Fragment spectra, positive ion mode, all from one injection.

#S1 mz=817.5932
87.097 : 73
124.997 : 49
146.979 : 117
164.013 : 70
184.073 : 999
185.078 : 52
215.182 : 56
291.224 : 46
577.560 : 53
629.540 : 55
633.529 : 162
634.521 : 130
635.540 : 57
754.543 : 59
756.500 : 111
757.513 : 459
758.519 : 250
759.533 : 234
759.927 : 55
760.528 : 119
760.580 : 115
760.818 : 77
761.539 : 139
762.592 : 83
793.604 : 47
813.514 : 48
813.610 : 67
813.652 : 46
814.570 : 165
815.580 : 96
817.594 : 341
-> Tentatively the lipid PC O-40:8 (C48H82NO7P, [M+H]+). The selected precursor is its M+1 isotope peak. Estimated probability 0.67. RT = 12.8 min

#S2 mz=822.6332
86.095 : 84
99.116 : 85 = C7H15+
146.985 : 51
162.951 : 51
178.090 : 60
184.071 : 999
185.073 : 65
185.141 : 58
186.082 : 92
187.079 : 47
224.208 : 60
337.116 : 47
493.388 : 55
532.262 : 46
620.602 : 56
636.499 : 40
681.589 : 47 = C42H82O4P+ (C6H7NO3 lost)
709.497 : 60
759.548 : 68
760.517 : 77
761.539 : 257
762.557 : 145
763.563 : 153 = C45H80O7P+ (C3H9N lost)
764.555 : 41 = C44H79NO7P+ (C4H10 lost)
765.593 : 89
766.582 : 93
768.549 : 41
781.504 : 51
818.598 : 148
819.604 : 126
820.497 : 65
820.618 : 218
822.630 : 119 = C48H89NO7P+ (precursor)
-> Tentative composition C48H89NO7P+. Class: Glycerophospholipids. Estimated probability 0.75. RT = 12.8 min

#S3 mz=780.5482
107.084 : 25
121.099 : 36
135.116 : 57 = C10H15+
146.980 : 263 = C2H5NaO4P+
184.072 : 999
185.077 : 53
307.301 : 24
363.287 : 23
389.300 : 52 = C23H42NaO3+
418.301 : 32
575.499 : 41
577.526 : 34
579.523 : 22
597.478 : 154
598.487 : 52
599.503 : 123 = C39H67O4+ (C3H13NNaO4P lost)
600.511 : 42
721.478 : 150
722.470 : 89 = C38H70NNaO8P+ (C4H10 lost)
722.538 : 20
723.489 : 118 = C39H73NaO8P+ (C3H7N lost)
723.545 : 25
724.500 : 52
725.505 : 26
735.526 : 28
739.542 : 22
780.558 : 167
-> Tentative composition C42H80NNaO8P+. Class: Glycerophospholipids. Estimated probability 0.62. RT = 12.9 min

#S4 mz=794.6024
146.981 : 55
184.072 : 999
185.075 : 65
589.558 : 62
611.522 : 31
732.497 : 24
733.507 : 25
735.528 : 127 = C43H76O7P+ (C3H9N lost)
736.535 : 76
737.533 : 53
738.550 : 27
792.583 : 31
794.602 : 226 = C46H85NO7P+ (precursor)
-> Tentatively the lipid PC O-38:5 (C46H84NO7P, [M+H]+). A better scan would help confirm this. Estimated probability 0.68. RT = 12.9 min

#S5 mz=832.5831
146.980 : 96
166.095 : 103
184.072 : 999
185.072 : 148
188.005 : 73
218.197 : 79
311.147 : 100
361.262 : 92
367.232 : 88
383.993 : 62
439.216 : 58
467.255 : 57 = C25H40O6P+
597.298 : 53
627.526 : 62
628.528 : 147 = C40H70NO4+
649.518 : 328
650.501 : 134
650.584 : 98
651.533 : 127 = C43H71O4+ (C5H12NO4P lost)
651.591 : 77
711.548 : 78
725.546 : 57 = C42H78O7P+ (C6H5NO lost)
750.599 : 53 = C48H80NO5+ (H3O3P lost)
766.573 : 59 = C44H81NO7P+ (C4H2O lost)
769.511 : 65 = C46H74O7P+ (C2H9NO lost)
769.605 : 92
771.520 : 56
773.495 : 148
774.505 : 135 = C44H73NO8P+ (C4H10 lost)
775.515 : 305
775.578 : 114
777.536 : 63 = C45H78O8P+ (C3H5N lost)
789.605 : 61
810.586 : 63
829.666 : 53
832.593 : 412
-> C48H83NO8P+; most likely C48H82NO8P as [M+H]+. No structure assigned. Class: Glycerophospholipids. Estimated probability 0.75. RT = 13.0 min

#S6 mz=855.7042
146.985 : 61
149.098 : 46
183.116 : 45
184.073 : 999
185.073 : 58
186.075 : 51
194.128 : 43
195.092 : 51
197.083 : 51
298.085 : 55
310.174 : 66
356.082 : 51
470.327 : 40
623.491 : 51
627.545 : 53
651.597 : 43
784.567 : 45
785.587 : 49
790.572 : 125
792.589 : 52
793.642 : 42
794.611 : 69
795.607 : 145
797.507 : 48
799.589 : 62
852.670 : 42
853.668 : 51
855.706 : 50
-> Tentatively the lipid PC O-42:3 (C50H96NO7P, [M+H]+). The selected precursor is its M+1 isotope peak. Estimated probability 0.55. RT = 13.0 min

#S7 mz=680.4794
185.074 : 32
439.200 : 82 = C26H32O4P+
440.208 : 41
495.265 : 863 = C30H40O4P+ (C12H27N lost)
496.268 : 270
497.274 : 36
551.326 : 999 = C34H48O4P+ (C8H19N lost)
551.400 : 34
552.329 : 376
553.337 : 129
607.389 : 894 = C38H56O4P+ (C4H11N lost)
608.390 : 340
609.398 : 67
663.453 : 667 = C42H64O4P+ (NH3 lost)
664.452 : 259
665.463 : 62
666.469 : 25
-> [M+NH4]+ of C42H63O4P; best candidate, uncertain: Tris(2,4-di-tert-butylphenyl)phosphate, CC(C)(C)c1ccc(OP(=O)(Oc2ccc(C(C)(C)C)cc2C(C)(C)C)Oc2ccc(C(C)(C)C)cc2C(C)(C)C)c(C(C)(C)C)c1. Class: Organic phosphoric acids and derivatives. Estimated probability 0.63. RT = 13.0 min.
Possible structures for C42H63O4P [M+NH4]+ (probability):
  Tris(2,4-di-tert-butylphenyl)phosphate, CC(C)(C)c1ccc(OP(=O)(Oc2ccc(C(C)(C)C)cc2C(C)(C)C)Oc2ccc(C(C)(C)C)cc2C(C)(C)C)c(C(C)(C)C)c1 0.63
  not listed 0.37

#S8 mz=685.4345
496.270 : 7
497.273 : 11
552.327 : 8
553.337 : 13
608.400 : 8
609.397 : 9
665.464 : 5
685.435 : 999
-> The ion is C42H63NaO4P+. This ion alone may not settle the call. RT = 13.0 min

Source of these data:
Species: Homo sapiens
MS platform: maXis
Study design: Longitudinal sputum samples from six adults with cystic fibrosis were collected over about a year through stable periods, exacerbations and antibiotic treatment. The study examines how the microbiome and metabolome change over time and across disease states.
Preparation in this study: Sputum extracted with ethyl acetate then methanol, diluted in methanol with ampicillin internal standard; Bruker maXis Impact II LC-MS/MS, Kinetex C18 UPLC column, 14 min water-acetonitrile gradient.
Sample metadata: clinical group: cystic fibrosis; material: sputum; method: Bruker maXis Impact II, C18 reversed-phase LC-MS/MS; extract: ethyl acetate and methanol
Project: Longitudinal CF Sputum Samples
